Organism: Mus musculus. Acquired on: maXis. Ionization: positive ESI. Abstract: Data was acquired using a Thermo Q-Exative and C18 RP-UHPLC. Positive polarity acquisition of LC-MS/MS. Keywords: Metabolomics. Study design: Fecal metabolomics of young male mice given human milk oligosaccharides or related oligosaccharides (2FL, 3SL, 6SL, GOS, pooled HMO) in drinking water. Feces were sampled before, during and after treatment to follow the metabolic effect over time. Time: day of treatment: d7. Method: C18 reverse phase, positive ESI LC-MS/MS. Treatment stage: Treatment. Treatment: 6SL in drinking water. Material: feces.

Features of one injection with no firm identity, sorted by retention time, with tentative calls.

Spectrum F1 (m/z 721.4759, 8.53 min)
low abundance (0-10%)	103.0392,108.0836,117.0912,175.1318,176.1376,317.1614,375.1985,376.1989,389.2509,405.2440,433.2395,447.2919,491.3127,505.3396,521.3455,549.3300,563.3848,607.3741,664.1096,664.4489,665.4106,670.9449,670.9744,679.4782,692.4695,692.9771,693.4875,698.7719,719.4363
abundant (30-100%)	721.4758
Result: Neutral losses: C4H8 to 665.4106. Fragments with one fitting formula: 103.0392 C4H7O3+.

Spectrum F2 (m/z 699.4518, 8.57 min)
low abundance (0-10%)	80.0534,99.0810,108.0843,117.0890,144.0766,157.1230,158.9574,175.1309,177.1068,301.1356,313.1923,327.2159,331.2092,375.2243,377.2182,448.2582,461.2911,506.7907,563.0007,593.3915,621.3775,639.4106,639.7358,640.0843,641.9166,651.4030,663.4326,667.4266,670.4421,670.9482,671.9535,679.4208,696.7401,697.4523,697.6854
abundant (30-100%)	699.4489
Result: Neutral losses: CH4O to 667.4266, 2 H2O to 663.4326. Fragments with one fitting formula: 157.1230 C9H17O2+, 99.0810 C6H11O+.

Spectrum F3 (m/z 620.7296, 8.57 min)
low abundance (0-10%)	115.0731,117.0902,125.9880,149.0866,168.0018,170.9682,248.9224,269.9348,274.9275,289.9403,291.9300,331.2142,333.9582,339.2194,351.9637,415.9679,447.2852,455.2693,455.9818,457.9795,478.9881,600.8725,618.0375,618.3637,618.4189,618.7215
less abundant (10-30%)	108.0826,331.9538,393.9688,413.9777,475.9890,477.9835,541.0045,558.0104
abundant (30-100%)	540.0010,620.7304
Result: Reads as inorganic or metal-containing ion. Confidence 0.80.

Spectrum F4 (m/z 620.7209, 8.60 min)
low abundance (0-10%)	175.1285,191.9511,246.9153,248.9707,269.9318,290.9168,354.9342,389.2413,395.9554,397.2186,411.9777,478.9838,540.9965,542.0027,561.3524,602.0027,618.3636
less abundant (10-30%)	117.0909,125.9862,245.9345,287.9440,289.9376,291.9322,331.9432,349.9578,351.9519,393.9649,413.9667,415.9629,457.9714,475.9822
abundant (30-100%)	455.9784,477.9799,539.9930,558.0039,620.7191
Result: Reads as inorganic or metal-containing ion. Confidence 0.80.

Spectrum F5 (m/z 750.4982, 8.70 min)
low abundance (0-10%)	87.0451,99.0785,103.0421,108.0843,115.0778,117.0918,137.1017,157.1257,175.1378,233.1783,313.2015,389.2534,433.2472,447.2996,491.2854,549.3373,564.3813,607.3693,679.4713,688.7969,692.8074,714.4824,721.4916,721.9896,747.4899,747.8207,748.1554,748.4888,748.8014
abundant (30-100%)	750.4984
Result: Fragments with one fitting formula: 117.0918 C6H13O2+, 87.0451 C4H7O2+.

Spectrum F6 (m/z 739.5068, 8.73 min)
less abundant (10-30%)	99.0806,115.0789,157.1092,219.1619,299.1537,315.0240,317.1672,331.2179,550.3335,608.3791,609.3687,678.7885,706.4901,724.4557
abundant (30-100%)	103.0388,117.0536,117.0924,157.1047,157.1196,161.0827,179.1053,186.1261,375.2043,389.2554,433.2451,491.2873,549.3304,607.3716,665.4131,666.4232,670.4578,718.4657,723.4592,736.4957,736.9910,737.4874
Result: Fragments with one fitting formula: 117.0536 C5H9O3+, 103.0388 C4H7O3+.

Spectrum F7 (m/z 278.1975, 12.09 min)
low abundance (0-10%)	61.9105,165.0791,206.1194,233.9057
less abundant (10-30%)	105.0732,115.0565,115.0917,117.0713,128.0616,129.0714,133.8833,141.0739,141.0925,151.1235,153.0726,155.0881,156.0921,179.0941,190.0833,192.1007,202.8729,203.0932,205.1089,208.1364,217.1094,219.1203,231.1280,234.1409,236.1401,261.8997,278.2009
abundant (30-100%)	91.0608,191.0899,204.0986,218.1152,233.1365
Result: Fragments with one fitting formula: 151.1235 C9H15N2+. Formula candidates: C13H28NO5+ (36% of fragment height).

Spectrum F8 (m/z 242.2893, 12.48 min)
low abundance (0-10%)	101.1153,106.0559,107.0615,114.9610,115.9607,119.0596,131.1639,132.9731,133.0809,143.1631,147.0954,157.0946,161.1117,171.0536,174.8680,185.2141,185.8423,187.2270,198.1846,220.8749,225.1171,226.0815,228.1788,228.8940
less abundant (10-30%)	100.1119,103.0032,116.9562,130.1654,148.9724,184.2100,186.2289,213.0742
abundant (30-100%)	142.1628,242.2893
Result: Unassigned.

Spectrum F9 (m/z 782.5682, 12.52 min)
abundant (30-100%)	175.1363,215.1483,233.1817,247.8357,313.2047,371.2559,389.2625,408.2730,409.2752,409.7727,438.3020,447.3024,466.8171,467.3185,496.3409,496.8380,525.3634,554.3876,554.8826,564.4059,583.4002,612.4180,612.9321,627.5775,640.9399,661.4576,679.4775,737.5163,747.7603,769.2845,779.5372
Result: Ion formula probably C44H81NO8P+.

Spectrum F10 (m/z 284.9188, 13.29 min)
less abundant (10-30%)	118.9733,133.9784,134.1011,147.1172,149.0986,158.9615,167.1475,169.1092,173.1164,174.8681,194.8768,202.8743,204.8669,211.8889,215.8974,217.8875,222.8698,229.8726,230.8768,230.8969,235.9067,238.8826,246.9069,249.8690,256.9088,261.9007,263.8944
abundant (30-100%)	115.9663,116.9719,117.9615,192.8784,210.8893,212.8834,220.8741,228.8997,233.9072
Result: Reads as inorganic or metal-containing ion. A better scan would help confirm this. Confidence 0.57.

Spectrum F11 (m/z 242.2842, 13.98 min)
low abundance (0-10%)	65.9537,65.9860,82.9435,86.0961 [C5H12N+],119.0700,127.9636,129.1518,131.1608,140.0397,142.9980,143.1779,144.1726,146.0957,147.0802,156.1781,165.1681,172.8354,173.0550,176.9736,182.1923,185.2087,187.2319,198.2183,199.1329,202.1091,210.1229,215.1407,240.2263
less abundant (10-30%)	130.1600 [C8H20N+],143.1625,184.2066 [C12H26N+]
abundant (30-100%)	100.1116 [C6H14N+],142.1587 [C9H20N+],186.2224 [C12H28N+],242.2833 [C16H36N+ precursor]
Result: Composition C16H36N+; not identified further. Class: Organonitrogen compounds. A better scan would help confirm this. Confidence 0.98.

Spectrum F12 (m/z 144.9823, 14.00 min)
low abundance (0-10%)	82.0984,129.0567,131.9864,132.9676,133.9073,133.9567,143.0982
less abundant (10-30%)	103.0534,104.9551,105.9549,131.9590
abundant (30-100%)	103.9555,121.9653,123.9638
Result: Reads as inorganic or metal-containing ion. Confidence 0.80.

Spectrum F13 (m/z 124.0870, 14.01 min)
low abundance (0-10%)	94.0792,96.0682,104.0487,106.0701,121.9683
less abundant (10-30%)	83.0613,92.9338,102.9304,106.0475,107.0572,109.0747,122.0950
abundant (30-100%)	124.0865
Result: Composition C6H10N3+; not identified further.
